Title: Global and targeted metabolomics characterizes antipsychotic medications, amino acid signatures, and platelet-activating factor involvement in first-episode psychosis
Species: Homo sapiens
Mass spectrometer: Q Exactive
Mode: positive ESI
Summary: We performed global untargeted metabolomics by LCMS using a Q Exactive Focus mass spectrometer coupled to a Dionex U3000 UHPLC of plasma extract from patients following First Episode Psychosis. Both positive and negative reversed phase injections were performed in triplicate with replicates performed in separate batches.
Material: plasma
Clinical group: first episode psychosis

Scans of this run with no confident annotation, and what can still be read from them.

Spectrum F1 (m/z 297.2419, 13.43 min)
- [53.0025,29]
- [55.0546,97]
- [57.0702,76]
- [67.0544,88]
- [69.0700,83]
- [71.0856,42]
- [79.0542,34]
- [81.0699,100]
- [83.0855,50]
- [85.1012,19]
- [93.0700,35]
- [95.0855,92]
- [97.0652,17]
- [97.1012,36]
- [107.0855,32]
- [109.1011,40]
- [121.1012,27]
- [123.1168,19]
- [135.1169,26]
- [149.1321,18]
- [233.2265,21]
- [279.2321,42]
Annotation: Tentatively the lipid FA 18:1;O2 (C18H34O4, [M+H-H2O]+).
Peak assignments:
- 279.2321: C18H31O2+ (H2O lost)
- 233.2265: C17H29+ (CH2O2 + H2O lost)
- 149.1321: C11H17+
- 135.1169: C10H15+
- 123.1168: C9H15+
- 121.1012: C9H13+
- 109.1011: C8H13+
- 107.0855: C8H11+
- 97.1012: C7H13+
- 97.0652: C6H9O+
- 95.0855: C7H11+
- 93.0700: C7H9+
- 85.1012: C6H13+
- 83.0855: C6H11+
- 81.0699: C6H9+
- 79.0542: C6H7+
- 71.0856: C5H11+
- 69.0700: C5H9+
- 67.0544: C5H7+
- 57.0702: C4H9+
- 55.0546: C4H7+
- 53.0025: C3HO+

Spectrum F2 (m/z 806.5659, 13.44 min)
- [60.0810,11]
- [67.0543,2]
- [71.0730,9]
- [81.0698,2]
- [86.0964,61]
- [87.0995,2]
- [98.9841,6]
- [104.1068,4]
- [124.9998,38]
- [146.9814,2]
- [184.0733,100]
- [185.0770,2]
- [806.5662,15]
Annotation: Probably PC 38:6, C46H80NO8P, as [M+H]+.
Peak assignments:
- 806.5662: precursor
- 184.0733: C5H15NO4P+
- 124.9998: C2H6O4P+
- 98.9841: H4O4P+
- 86.0964: C5H12N+
- 60.0810: C3H10N+

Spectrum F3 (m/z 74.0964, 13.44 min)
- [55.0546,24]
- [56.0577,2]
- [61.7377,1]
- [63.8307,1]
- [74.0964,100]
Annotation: Ion formula probably C4H12N+.

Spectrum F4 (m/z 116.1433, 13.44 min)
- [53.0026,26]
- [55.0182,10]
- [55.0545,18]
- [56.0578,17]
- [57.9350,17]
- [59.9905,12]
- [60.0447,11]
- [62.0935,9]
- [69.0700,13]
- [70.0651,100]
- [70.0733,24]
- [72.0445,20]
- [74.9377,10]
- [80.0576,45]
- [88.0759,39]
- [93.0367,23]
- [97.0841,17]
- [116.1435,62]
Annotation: No confident formula. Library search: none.

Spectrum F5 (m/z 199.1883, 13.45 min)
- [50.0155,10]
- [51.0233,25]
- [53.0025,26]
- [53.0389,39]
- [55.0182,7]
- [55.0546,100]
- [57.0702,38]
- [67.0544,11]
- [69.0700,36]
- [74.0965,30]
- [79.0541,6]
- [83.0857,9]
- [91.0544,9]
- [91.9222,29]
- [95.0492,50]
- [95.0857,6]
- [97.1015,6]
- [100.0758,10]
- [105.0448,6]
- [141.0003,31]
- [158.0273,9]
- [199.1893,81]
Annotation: Likely formula C12H23NO ([M+H]+, ion C12H24NO+). The selected precursor is its M+1 isotope peak.

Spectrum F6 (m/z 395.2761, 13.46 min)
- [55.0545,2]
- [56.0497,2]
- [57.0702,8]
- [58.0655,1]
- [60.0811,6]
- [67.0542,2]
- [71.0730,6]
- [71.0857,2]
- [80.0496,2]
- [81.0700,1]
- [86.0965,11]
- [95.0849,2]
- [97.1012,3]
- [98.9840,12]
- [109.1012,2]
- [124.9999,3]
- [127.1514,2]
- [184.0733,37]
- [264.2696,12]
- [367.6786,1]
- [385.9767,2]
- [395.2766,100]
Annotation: Low-mass fragments fit 97.1012 C7H13+, 86.0965 C5H12N+, 80.0496 C5H6N+, 71.0857 C5H11+, 60.0811 C3H10N+, 57.0702 C4H9+, 56.0497 C3H6N+, 55.0545 C4H7+. No confident formula. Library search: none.

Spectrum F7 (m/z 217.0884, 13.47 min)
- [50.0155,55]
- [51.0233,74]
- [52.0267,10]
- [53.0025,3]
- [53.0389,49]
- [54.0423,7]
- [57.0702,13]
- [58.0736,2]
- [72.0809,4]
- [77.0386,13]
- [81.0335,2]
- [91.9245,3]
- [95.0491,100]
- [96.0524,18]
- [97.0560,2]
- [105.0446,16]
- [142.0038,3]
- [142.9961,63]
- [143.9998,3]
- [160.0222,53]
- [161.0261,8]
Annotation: Low-mass fragments fit 95.0491 C6H7O+, 57.0702 C4H9+, 53.0389 C4H5+, 51.0233 C4H3+. No confident formula. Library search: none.

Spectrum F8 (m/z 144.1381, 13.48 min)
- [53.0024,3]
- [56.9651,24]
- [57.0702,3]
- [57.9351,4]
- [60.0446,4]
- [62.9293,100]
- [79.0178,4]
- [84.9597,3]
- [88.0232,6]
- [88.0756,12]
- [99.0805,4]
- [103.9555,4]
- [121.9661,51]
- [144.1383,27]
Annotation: The ion is C8H18NO+. This scan alone may not settle the call. Much of the strong signal is not assigned to this ion.

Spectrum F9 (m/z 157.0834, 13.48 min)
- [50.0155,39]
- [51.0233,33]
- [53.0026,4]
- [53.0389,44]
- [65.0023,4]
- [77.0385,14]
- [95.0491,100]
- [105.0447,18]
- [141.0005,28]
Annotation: Tentative formulas, best first: C6H14NaO3+ (79% of fragment height). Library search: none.

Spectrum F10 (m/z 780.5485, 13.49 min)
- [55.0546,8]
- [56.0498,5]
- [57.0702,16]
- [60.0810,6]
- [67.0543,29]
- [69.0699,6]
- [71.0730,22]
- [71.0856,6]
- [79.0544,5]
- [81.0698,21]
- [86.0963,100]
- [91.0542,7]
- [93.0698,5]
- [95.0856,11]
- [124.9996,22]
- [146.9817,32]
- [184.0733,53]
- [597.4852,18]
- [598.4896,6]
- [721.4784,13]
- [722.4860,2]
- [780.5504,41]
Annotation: Tentatively the lipid PC 36:5 (C44H78NO8P, [M+H]+).
Peak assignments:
- 780.5504: precursor
- 721.4784: C41H70O8P+ (C3H9N lost)
- 184.0733: C5H15NO4P+
- 124.9996: C2H6O4P+
- 95.0856: C7H11+
- 93.0698: C7H9+
- 91.0542: C7H7+
- 86.0963: C5H12N+
- 81.0698: C6H9+
- 79.0544: C6H7+
- 71.0856: C5H11+
- 69.0699: C5H9+
- 67.0543: C5H7+
- 60.0810: C3H10N+
- 57.0702: C4H9+
- 56.0498: C3H6N+
- 55.0546: C4H7+

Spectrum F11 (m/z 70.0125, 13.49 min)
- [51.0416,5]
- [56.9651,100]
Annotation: Likely inorganic or metal-containing ion. This scan alone may not settle the call.

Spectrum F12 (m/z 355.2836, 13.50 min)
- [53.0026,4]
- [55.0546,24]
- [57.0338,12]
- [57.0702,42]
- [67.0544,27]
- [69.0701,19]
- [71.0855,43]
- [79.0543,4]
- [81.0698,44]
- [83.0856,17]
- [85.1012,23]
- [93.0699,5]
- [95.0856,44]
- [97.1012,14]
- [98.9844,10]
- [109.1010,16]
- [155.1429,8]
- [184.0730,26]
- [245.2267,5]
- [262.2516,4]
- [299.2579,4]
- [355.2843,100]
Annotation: Tentative formulas, best first: C21H39O4+ (94% of fragment height). If right, neutral C21H38O4, [M+H]+. Under C21H39O4+: peaks explained: 299.2579 C18H35O3+, 245.2267 C18H29+, 155.1429 C10H19O+, 109.1010 C8H13+, 97.1012 C7H13+, 95.0856 C7H11+, 93.0699 C7H9+, 85.1012 C6H13+, 83.0856 C6H11+, 81.0698 C6H9+, 79.0543 C6H7+, 71.0855 C5H11+, 69.0701 C5H9+, 67.0544 C5H7+, 57.0702 C4H9+, 57.0338 C3H5O+, 55.0546 C4H7+, 53.0026 C3HO+. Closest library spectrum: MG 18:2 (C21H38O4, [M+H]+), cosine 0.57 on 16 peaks; too weak to name it.

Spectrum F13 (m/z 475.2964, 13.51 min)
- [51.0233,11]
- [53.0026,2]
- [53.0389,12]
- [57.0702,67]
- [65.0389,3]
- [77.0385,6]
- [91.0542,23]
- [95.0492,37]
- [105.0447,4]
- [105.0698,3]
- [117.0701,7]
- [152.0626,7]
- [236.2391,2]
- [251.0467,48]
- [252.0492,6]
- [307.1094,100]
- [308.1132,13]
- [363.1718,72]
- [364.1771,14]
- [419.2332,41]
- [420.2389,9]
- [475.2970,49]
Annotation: [M+H]+ of C28H43O4P; best candidate, uncertain: bis(2,4-ditert-butylphenyl) hydrogen phosphate, CC(C)(C)c1ccc(OP(=O)(O)Oc2ccc(C(C)(C)C)cc2C(C)(C)C)c(C(C)(C)C)c1. Likely class: Organic phosphoric acids and derivatives.
Peak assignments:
- 475.2970: precursor
- 419.2332: C24H36O4P+ (C4H8 lost)
- 363.1718: C20H28O4P+
- 307.1094: C16H20O4P+
- 251.0467: C12H12O4P+
- 117.0701: C9H9+
- 95.0492: C6H7O+
- 91.0542: C7H7+
- 77.0385: C6H5+
- 57.0702: C4H9+
- 53.0389: C4H5+
- 51.0233: C4H3+
Chance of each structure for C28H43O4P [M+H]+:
- bis(2,4-ditert-butylphenyl) hydrogen phosphate, CC(C)(C)c1ccc(OP(=O)(O)Oc2ccc(C(C)(C)C)cc2C(C)(C)C)c(C(C)(C)C)c1 (0.61)
- CC(C)(C)CC(C)(C)c1ccc(OP(=O)(O)Oc2ccc(C(C)(C)CC(C)(C)C)cc2)cc1 (0.05)
- other (0.34)

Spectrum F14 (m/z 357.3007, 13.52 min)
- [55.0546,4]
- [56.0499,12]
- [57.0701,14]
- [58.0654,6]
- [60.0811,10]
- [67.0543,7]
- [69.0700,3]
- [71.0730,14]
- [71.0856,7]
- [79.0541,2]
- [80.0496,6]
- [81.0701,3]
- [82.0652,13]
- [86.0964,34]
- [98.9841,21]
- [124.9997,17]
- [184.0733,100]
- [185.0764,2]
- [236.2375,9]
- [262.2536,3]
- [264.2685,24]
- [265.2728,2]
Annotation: Low-mass fragments fit 86.0964 C5H12N+, 82.0652 C5H8N+, 80.0496 C5H6N+, 71.0856 C5H11+, 67.0543 C5H7+, 60.0811 C3H10N+, 58.0654 C3H8N+, 57.0701 C4H9+, 56.0499 C3H6N+. No confident formula. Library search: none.

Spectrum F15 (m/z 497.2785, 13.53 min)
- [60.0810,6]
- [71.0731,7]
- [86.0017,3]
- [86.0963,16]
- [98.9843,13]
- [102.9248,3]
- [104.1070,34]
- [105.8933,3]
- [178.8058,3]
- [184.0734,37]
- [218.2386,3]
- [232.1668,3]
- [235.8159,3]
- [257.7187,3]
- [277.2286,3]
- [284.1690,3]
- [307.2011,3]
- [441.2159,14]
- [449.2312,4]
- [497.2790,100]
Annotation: Losses from the precursor: C4H8 to 441.2159. Low-mass fragments fit 104.1070 C5H14NO+, 86.0963 C5H12N+, 60.0810 C3H10N+. No confident formula. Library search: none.

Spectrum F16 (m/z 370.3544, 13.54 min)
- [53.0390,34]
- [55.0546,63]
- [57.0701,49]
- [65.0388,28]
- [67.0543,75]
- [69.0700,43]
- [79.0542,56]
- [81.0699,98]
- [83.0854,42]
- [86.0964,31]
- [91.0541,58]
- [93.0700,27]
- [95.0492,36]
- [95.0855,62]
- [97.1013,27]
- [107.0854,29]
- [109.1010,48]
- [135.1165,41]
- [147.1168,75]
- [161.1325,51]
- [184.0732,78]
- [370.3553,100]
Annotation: Low-mass fragments fit 161.1325 C12H17+, 147.1168 C11H15+, 135.1165 C10H15+, 109.1010 C8H13+, 107.0854 C8H11+, 97.1013 C7H13+, 95.0855 C7H11+, 95.0492 C6H7O+, 93.0700 C7H9+, 91.0541 C7H7+, 86.0964 C5H12N+, 83.0854 C6H11+, 81.0699 C6H9+, 79.0542 C6H7+, 69.0700 C5H9+, 67.0543 C5H7+, 65.0388 C5H5+, 57.0701 C4H9+, 55.0546 C4H7+, 53.0390 C4H5+. No confident formula. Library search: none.

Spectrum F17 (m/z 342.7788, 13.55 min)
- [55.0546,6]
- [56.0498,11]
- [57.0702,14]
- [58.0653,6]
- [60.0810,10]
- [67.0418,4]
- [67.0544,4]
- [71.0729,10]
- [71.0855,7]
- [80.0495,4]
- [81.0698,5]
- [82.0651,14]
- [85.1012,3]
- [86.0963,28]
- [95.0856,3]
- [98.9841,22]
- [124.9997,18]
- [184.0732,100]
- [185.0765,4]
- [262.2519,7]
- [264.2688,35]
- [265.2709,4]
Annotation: Low-mass fragments fit 86.0963 C5H12N+, 82.0651 C5H8N+, 71.0855 C5H11+, 60.0810 C3H10N+, 58.0653 C3H8N+, 57.0702 C4H9+, 56.0498 C3H6N+, 55.0546 C4H7+. No confident formula. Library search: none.

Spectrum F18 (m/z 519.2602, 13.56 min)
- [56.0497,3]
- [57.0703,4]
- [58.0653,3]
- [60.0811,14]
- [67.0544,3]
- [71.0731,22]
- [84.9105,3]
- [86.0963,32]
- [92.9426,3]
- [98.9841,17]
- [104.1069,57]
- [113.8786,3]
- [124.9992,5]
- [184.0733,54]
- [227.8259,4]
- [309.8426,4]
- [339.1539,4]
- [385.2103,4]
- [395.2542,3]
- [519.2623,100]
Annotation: Low-mass fragments fit 104.1069 C5H14NO+, 86.0963 C5H12N+, 67.0544 C5H7+, 60.0811 C3H10N+, 57.0703 C4H9+, 56.0497 C3H6N+. No confident formula. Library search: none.

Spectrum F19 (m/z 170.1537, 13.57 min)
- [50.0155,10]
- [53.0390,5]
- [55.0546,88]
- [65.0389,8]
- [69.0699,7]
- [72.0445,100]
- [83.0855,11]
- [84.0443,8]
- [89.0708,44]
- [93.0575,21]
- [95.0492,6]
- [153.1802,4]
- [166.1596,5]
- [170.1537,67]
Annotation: Likely formula C10H19NO ([M+H]+, ion C10H20NO+).
Peak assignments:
- 170.1537: precursor
- 84.0443: C4H6NO+ (C6H14 lost)
- 83.0855: C6H11+ (C4H9NO lost)
- 72.0445: C3H6NO+ (C7H14 lost)
- 69.0699: C5H9+
- 65.0389: C5H5+
- 55.0546: C4H7+
- 53.0390: C4H5+

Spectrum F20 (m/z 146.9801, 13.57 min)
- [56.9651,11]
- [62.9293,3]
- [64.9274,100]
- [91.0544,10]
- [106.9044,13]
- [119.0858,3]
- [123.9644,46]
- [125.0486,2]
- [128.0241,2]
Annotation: Likely inorganic or metal-containing ion.

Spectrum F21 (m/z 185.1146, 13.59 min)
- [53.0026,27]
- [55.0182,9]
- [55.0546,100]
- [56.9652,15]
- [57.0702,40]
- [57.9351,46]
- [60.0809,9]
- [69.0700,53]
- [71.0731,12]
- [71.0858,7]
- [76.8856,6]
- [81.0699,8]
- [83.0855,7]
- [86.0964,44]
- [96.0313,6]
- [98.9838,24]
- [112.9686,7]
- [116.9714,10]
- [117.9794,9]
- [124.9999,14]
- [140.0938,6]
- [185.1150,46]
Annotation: Low-mass fragments fit 71.0858 C5H11+, 60.0809 C3H10N+, 57.0702 C4H9+. No confident formula. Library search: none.

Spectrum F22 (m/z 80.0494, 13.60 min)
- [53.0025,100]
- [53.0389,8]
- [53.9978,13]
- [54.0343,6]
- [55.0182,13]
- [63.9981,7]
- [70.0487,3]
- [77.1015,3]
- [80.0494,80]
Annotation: The ion is C5H6N+. This scan alone may not settle the call. Much of the strong signal is not assigned to this ion.
